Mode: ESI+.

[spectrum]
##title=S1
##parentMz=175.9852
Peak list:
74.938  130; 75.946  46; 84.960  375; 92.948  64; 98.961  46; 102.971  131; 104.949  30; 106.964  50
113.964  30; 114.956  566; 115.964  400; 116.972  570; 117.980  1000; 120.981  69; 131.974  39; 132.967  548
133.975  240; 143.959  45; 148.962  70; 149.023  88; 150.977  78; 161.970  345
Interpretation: Reads as inorganic or metal-containing ion. It comes off at 1343 s.

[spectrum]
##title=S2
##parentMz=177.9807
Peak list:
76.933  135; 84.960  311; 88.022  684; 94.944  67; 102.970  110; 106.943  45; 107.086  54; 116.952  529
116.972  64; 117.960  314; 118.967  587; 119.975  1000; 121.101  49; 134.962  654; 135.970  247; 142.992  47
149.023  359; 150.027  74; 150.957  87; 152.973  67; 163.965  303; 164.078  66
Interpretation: Reads as inorganic or metal-containing ion. It comes off at 1343 s.

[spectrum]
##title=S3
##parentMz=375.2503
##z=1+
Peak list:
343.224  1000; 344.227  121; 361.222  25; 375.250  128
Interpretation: Best ion formula, uncertain: C21H36NaO4+. It comes off at 1343 s.
Fragment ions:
  375.250 precursor
  343.224 C20H32NaO3+ loss of CH4O

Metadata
Organism or sample type: Pavona decussata
MS platform: ThermoTM Q-ExactiveTM mass spectrometer
Preparation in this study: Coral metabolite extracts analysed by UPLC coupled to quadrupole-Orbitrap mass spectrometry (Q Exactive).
Run details: material: coral
Title: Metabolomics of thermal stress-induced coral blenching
